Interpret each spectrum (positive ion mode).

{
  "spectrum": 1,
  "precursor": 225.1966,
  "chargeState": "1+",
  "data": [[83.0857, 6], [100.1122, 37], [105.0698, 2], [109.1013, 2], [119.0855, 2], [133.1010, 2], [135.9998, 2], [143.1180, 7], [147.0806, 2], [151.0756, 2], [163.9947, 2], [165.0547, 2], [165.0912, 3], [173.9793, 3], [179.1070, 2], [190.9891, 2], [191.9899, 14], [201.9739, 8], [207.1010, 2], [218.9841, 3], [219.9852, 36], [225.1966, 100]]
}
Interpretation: [M+H]+ of C13H24N2O; a weak lead is Dicyclohexylurea, O=C(NC1CCCCC1)NC1CCCCC1 or something close to it. tR 32 s.

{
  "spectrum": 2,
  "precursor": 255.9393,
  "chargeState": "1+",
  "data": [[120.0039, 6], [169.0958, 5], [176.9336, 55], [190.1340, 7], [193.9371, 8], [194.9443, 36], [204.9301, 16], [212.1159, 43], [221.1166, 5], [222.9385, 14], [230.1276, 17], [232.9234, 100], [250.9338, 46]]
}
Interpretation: Reads as inorganic or metal-containing ion. tR 34 s.

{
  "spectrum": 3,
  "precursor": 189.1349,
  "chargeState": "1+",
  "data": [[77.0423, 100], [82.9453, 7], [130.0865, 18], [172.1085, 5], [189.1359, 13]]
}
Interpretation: Tentative composition C7H17N4O2+. This spectrum alone may not be enough to confirm it. Much of the strong signal is not assigned to this ion. tR 36 s.

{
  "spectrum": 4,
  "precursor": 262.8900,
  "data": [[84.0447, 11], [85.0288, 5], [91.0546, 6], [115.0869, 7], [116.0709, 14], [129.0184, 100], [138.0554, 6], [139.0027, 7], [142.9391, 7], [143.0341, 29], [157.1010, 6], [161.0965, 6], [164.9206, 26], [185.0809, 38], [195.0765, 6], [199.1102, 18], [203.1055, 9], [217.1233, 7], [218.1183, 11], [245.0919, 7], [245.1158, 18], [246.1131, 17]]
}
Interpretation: No annotation. tR 37 s.

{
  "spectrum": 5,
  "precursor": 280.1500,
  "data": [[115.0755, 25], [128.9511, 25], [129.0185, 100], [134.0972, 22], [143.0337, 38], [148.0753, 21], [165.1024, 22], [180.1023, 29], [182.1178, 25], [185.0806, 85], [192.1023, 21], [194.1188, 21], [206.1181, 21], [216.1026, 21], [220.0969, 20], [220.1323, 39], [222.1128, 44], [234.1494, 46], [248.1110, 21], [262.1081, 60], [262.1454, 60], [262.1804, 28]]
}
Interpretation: Small ions: 165.1024 C9H13N2O+, 115.0755 C6H11O2+. tR 41 s.

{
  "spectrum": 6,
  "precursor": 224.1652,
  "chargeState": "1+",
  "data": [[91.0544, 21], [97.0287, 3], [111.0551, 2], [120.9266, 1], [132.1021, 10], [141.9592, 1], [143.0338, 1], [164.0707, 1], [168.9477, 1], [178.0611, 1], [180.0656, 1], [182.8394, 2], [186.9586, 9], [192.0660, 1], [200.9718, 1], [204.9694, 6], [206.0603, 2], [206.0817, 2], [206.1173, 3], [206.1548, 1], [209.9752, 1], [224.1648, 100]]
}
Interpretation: Likely formula C13H21NO2 ([M+H]+, ion C13H22NO2+). tR 42 s.
Assigned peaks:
  m/z 91.0544 C7H7+
  m/z 97.0287 C5H5O2+
  m/z 132.1021 C6H14NO2+ (loss of C7H8)
  m/z 206.1548 C13H20NO+ (loss of H2O)
  m/z 224.1648 C13H22NO2+ precursor

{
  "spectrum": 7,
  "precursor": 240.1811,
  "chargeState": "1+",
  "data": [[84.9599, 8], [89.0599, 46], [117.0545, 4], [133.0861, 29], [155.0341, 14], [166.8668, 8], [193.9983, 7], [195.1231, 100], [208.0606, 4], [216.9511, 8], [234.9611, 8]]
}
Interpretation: Likely formula C10H22O5 ([M+NH4]+, ion C10H26NO5+). A better scan would help confirm this. tR 45 s.
Assigned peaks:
  m/z 89.0599 C4H9O2+
  m/z 117.0545 C5H9O3+
  m/z 195.1231 C8H19O5+ (loss of C2H7N)
Ranked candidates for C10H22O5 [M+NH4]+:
  3,6,9,12-Tetraoxatetradecan-1-ol, CCOCCOCCOCCOCCO: 39%
  other: 61%

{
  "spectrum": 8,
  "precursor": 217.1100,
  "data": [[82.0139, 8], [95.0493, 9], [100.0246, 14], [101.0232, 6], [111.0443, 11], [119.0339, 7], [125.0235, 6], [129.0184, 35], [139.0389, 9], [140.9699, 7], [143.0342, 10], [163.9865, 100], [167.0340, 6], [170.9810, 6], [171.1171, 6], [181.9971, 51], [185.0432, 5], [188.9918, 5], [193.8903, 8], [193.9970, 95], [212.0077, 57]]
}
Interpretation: Small ions: 171.1171 C13H15+, 95.0493 C6H7O+. tR 45 s.

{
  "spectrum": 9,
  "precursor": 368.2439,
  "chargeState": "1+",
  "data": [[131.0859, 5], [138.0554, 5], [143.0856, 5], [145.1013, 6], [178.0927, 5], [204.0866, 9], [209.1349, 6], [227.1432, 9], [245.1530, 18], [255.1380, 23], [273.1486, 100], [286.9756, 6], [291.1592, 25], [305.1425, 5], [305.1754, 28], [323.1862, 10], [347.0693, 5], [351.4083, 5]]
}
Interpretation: Likely formula C20H30O5 ([M+NH4]+, ion C20H34NO5+). tR 47 s.
Assigned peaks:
  m/z 143.0856 C11H11+
  m/z 204.0866 C8H14NO5+
  m/z 255.1380 C17H19O2+
  m/z 273.1486 C17H21O3+ (loss of C3H13NO2)
  m/z 291.1592 C17H23O4+ (loss of C3H11NO)
  m/z 305.1754 C18H25O4+ (loss of C2H9NO)
  m/z 323.1862 C18H27O5+ (loss of C2H7N)

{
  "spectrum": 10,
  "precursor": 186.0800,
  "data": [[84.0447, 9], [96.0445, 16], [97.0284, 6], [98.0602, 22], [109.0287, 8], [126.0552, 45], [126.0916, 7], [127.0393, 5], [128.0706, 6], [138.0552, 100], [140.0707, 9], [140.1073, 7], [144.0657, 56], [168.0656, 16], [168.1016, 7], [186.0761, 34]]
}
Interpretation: No confident match or formula. tR 51 s.

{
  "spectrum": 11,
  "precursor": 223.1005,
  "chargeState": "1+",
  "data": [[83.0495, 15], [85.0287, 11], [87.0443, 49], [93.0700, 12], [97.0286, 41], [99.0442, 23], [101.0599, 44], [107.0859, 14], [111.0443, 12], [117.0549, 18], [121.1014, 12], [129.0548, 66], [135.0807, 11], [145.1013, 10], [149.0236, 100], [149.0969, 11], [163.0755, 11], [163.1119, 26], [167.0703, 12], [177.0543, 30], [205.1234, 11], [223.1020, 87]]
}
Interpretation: Small ions: 121.1014 C9H13+, 117.0549 C5H9O3+, 107.0859 C8H11+, 101.0599 C5H9O2+, 93.0700 C7H9+, 87.0443 C4H7O2+. tR 52 s.

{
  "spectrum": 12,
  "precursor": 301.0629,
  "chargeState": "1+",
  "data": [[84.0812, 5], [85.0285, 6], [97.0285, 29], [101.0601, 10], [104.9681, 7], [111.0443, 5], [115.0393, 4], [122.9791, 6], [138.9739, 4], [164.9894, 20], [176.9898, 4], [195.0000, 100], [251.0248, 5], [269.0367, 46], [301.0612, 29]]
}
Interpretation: Formula candidates: C16H14O4P+ 0.18. Losses from the precursor: CH4O to 269.0367. Small ions: 101.0601 C5H9O2+, 97.0285 C5H5O2+, 85.0285 C4H5O2+. tR 53 s.

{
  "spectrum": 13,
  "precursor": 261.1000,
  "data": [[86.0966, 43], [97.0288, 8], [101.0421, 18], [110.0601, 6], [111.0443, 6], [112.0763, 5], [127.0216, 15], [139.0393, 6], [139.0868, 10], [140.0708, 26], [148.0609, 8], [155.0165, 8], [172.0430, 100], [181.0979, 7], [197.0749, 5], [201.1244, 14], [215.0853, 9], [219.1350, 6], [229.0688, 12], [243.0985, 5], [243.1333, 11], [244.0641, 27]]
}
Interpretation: Small ions: 140.0708 C7H10NO2+, 139.0868 C7H11N2O+, 139.0393 C7H7O3+, 112.0763 C6H10NO+, 111.0443 C6H7O2+, 110.0601 C6H8NO+, 97.0288 C5H5O2+, 86.0966 C5H12N+. tR 57 s.

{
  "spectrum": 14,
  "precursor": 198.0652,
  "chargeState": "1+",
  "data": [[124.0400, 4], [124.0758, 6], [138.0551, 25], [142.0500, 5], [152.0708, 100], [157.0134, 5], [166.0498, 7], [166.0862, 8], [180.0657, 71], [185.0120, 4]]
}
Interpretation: Small ions: 152.0708 C8H10NO2+, 138.0551 C7H8NO2+, 124.0758 C7H10NO+. tR 57 s.

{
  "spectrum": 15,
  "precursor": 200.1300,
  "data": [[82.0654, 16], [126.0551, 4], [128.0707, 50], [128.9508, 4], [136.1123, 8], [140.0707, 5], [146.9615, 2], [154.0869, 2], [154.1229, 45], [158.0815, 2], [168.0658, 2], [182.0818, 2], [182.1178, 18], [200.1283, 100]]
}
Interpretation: Likely formula C10H17NO3 ([M+H]+, ion C10H18NO3+). tR 58 s.
Assigned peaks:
  m/z 82.0654 C5H8N+
  m/z 126.0551 C6H8NO2+ (loss of C4H10O)
  m/z 128.0707 C6H10NO2+ (loss of C4H8O)
  m/z 136.1123 C9H14N+ (loss of CH2O2 + H2O)
  m/z 140.0707 C7H10NO2+ (loss of C3H8O)
  m/z 154.0869 C8H12NO2+ (loss of C2H6O)
  m/z 154.1229 C9H16NO+ (loss of CH2O2)
  m/z 158.0815 C7H12NO3+ (loss of C3H6)
  m/z 182.1178 C10H16NO2+ (loss of H2O)
  m/z 200.1283 C10H18NO3+ precursor

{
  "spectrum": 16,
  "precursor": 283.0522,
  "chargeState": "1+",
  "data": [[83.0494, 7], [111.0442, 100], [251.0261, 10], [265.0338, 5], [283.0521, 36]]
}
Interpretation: Formula candidates: C17H12ClO2+ 0.47; C16H12O3P+ 0.11. Losses from the precursor: CH4O to 251.0261. Small ions: 83.0494 C5H7O+. tR 61 s.

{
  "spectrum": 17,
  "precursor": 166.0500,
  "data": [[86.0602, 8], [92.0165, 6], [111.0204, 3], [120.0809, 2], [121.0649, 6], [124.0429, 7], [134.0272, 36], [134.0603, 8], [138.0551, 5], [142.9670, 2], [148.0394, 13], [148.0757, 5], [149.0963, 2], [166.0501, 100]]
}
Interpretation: Likely formula C8H7NO3 ([M+H]+, ion C8H8NO3+). tR 63 s.

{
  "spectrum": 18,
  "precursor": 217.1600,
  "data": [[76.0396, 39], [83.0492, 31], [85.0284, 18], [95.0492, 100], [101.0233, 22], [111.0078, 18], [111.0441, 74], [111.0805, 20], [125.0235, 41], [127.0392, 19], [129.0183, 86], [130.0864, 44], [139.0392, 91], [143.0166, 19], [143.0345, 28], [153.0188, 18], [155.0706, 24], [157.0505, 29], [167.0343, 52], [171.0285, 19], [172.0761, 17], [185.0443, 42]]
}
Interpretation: Small ions: 111.0805 C7H11O+, 95.0492 C6H7O+, 83.0492 C5H7O+. tR 64 s.

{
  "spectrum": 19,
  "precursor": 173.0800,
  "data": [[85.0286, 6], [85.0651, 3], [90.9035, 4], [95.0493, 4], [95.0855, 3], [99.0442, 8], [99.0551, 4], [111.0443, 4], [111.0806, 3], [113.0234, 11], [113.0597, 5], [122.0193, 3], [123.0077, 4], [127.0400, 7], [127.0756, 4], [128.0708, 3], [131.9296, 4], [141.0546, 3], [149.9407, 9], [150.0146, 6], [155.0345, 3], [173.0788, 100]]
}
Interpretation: Losses from the precursor: CH4O to 141.0546, CH2O2 to 127.0756, C2H4O2 to 113.0597. Small ions: 141.0546 C7H9O3+, 128.0708 C6H10NO2+, 127.0756 C7H11O2+, 113.0597 C6H9O2+, 113.0234 C5H5O3+, 111.0806 C7H11O+, 111.0443 C6H7O2+, 99.0551 C4H7N2O+, 99.0442 C5H7O2+, 95.0855 C7H11+, 95.0493 C6H7O+, 85.0651 C5H9O+, 85.0286 C4H5O2+. tR 64 s.

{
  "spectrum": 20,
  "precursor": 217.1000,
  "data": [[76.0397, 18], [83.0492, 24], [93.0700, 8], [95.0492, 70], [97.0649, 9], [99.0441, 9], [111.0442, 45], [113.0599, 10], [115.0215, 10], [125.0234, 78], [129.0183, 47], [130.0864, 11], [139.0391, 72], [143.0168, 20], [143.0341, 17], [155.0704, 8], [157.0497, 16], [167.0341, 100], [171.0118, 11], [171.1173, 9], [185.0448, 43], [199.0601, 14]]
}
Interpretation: Small ions: 130.0864 C6H12NO2+, 113.0599 C6H9O2+, 111.0442 C6H7O2+, 99.0441 C5H7O2+, 97.0649 C6H9O+, 95.0492 C6H7O+, 93.0700 C7H9+, 83.0492 C5H7O+, 76.0397 C2H6NO2+. tR 68 s.

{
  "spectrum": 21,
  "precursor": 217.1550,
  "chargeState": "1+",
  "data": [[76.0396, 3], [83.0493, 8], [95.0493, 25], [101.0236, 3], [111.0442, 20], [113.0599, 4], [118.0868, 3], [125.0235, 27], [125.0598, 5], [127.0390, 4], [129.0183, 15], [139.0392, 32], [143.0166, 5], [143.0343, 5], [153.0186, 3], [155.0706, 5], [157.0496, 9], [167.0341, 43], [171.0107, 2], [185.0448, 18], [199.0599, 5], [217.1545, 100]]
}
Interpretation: Tentative composition C10H21N2O3+. This spectrum alone may not be enough to confirm it. tR 69 s.

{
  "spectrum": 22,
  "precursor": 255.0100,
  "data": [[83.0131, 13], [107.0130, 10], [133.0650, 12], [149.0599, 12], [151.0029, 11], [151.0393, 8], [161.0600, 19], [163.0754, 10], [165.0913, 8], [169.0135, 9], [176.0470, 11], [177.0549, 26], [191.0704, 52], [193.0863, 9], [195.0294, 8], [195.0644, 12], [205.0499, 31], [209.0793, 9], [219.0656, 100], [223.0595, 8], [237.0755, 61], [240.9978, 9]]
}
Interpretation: Probably not a sample metabolite as such: calcium adduct ion, CaC10H12O3Cl+. tR 72 s.

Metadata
Source given for the study: environmental samples
Mass spectrometer: Q Exactive
Extract: solid-phase extraction (PPL)
Material: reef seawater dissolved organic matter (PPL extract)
Setting: coral reef, Moorea
Title: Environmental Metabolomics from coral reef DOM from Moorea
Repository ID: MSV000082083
